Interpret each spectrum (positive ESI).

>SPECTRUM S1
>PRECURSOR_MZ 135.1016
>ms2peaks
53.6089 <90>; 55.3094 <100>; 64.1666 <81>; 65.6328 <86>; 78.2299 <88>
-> Best ion formula, uncertain: C6H15O3+. This scan alone may not settle the call. Some main peaks are unassigned, so the spectrum may be mixed. Observed at 3.2 min. Energy setting: 35.

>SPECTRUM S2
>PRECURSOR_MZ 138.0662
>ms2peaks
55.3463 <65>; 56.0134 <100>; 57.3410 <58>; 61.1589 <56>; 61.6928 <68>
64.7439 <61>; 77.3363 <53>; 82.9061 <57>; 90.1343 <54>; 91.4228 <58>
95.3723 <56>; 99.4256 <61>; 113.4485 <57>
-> The ion is C6H8N3O+. This scan alone may not settle the call. Some main peaks are unassigned, so the spectrum may be mixed. Observed at 3.2 min. Energy setting: 35.

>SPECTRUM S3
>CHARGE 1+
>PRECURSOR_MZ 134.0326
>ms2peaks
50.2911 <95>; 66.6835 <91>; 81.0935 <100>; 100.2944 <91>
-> The ion is C4H5N3NaO+. This ion alone may not settle the call. Some main peaks are unassigned, so the spectrum may be mixed. Observed at 3.2 min. Energy setting: 35.

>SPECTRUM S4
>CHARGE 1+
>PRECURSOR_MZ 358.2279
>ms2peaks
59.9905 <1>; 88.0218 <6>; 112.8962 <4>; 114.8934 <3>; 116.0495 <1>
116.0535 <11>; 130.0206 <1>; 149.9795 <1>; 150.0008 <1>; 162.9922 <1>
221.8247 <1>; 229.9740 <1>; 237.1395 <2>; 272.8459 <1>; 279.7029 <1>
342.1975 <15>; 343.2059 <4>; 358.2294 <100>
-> Ion C24H28N3+, likely [M]+ of C24H28N3; structure open. Observed at 3.1 min. Energy setting: 35.

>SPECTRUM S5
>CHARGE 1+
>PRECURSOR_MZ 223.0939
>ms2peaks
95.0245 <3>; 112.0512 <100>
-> The ion is C8H11N6O2+. Class: Diazines. Confidence 1.00. Observed at 3.2 min. Energy setting: 35.

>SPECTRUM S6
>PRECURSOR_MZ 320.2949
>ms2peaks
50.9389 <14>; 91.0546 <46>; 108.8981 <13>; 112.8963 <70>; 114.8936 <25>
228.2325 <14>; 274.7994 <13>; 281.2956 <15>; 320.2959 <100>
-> The ion is C21H38NO+. This scan alone may not settle the call. Observed at 3.2 min. Energy setting: 35.

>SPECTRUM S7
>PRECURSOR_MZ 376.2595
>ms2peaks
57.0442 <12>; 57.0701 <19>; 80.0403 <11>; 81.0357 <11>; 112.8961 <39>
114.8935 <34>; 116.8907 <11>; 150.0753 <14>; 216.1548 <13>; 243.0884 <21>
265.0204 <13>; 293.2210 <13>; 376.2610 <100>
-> Best ion formula, uncertain: C21H34N3O3+. This ion alone may not settle the call. Some main peaks are unassigned, so the spectrum may be mixed. Observed at 3.2 min. Energy setting: 35.

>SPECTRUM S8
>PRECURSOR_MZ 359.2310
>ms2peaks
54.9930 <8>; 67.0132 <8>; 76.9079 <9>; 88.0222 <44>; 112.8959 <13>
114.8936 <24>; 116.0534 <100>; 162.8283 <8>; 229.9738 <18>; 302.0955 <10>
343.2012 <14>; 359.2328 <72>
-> The ion is C16H31N4O5+. This scan alone may not settle the call. Some main peaks are unassigned, so the spectrum may be mixed. The spectrum may be mixed. Observed at 3.2 min. Energy setting: 35.

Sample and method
Species: Vibrio cholerae
Instrument: Thermo Fusion Orbitrap
Study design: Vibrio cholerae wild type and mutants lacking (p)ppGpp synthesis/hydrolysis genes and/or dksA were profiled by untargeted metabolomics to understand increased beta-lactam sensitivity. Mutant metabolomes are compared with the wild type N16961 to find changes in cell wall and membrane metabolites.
Strain: N16961 background
Material: bacterial cells
Method: hilic pos
This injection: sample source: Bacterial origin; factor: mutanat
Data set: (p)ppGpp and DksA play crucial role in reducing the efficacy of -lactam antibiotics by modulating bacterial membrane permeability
